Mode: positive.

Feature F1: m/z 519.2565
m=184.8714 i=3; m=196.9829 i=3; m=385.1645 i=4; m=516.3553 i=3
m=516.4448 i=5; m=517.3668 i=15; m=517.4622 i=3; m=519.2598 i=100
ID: Tentative composition C27H34F3N4O3+. A better scan would help confirm this. Retention 7.6 min.

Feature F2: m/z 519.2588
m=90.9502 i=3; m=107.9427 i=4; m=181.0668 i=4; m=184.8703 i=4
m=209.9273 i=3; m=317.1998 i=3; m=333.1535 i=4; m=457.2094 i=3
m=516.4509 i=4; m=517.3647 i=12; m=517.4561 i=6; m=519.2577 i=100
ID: Tentative composition C27H34F3N4O3+. A better scan would help confirm this. Retention 7.6 min.

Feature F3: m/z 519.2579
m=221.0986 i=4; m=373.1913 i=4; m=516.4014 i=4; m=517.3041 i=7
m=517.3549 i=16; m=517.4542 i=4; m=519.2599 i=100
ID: Tentative composition C27H34F3N4O3+. A better scan would help confirm this. Retention 7.6 min.

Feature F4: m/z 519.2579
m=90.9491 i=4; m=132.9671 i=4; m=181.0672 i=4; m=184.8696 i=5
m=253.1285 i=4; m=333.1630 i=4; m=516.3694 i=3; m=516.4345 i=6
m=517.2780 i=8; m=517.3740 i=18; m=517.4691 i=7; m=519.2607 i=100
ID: Tentative composition C27H34F3N4O3+. A better scan would help confirm this. Retention 7.6 min.

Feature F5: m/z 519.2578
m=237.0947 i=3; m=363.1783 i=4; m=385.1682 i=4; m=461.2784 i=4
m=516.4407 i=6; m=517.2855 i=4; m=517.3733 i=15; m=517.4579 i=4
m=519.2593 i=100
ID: Tentative composition C27H34F3N4O3+. A better scan would help confirm this. Retention 7.7 min.

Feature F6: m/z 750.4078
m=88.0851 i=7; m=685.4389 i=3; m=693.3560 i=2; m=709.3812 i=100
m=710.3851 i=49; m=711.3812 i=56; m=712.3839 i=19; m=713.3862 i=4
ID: Candidate ion formulas, none certain: C39H60NO13+ (56% of fragment height). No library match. Retention 7.9 min.

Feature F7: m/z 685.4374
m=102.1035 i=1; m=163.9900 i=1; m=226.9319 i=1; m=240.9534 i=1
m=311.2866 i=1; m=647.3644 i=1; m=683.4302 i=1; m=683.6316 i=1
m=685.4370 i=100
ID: Ion formula C42H63NaO4P+; adduct and structure open. Another ion of the same compound would help confirm this. Retention 7.9 min.

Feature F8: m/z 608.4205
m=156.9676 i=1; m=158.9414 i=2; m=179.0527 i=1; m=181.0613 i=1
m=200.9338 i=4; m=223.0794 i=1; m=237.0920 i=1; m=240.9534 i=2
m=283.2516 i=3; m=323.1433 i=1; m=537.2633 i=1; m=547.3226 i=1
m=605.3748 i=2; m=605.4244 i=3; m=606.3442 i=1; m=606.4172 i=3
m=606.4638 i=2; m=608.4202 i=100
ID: Tentative composition C31H64NO6P2+. A better scan would help confirm this. Retention 7.9 min.

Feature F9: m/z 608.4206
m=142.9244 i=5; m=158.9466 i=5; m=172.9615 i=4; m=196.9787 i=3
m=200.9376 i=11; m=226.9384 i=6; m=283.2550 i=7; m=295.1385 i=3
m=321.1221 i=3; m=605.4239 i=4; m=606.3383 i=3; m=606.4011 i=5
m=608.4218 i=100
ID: Tentative composition C31H64NO6P2+. A better scan would help confirm this. Retention 7.9 min.

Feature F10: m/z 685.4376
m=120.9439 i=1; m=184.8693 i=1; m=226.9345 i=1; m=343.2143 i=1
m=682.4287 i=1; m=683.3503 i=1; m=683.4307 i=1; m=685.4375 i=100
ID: Ion formula C42H63NaO4P+; adduct and structure open. Another ion of the same compound would help confirm this. Retention 7.9 min.

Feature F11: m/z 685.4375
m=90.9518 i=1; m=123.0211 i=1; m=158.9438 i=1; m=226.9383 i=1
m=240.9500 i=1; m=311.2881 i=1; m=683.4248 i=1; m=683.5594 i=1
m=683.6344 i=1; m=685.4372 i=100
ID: Ion formula C42H63NaO4P+; adduct and structure open. Another ion of the same compound would help confirm this. Retention 8.0 min.

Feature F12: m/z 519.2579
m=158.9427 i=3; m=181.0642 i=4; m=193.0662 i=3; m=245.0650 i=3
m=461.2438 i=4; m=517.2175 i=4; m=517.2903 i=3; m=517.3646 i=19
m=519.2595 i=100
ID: Tentative composition C27H34F3N4O3+. A better scan would help confirm this. Retention 8.2 min.

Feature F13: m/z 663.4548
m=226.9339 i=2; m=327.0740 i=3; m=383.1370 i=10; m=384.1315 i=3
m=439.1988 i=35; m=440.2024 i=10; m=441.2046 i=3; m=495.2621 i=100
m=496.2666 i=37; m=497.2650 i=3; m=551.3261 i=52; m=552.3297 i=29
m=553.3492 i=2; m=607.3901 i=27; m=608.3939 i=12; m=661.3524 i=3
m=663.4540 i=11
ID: Ion formula C42H64O4P+; adduct and structure open. A better scan would help confirm this. Retention 8.4 min.

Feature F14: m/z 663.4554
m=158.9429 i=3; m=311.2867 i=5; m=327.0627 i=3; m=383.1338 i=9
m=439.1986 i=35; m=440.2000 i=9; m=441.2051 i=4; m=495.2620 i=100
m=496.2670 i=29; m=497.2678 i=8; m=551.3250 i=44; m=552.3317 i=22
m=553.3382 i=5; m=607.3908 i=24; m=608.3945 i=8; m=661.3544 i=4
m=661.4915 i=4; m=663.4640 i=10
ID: Ion formula C42H64O4P+; adduct and structure open. A better scan would help confirm this. Retention 8.5 min.

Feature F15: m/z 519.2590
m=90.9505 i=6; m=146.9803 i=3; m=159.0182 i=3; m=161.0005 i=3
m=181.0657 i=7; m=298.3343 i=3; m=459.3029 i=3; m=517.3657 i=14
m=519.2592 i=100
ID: Tentative composition C27H34F3N4O3+. A better scan would help confirm this. Retention 8.6 min.

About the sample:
Source given for the study: Skin microbe isolates
Instrument: impact HD
Preparation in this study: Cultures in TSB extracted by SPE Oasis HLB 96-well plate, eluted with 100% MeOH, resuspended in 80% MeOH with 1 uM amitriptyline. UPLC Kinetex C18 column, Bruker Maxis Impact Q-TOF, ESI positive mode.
Medium: TSB
Material: culture extract of skin isolate
Extract: SPE HLB, 100% MeOH elution
Setting: human skin isolate
Title: Human Skin Microbiome Isolates
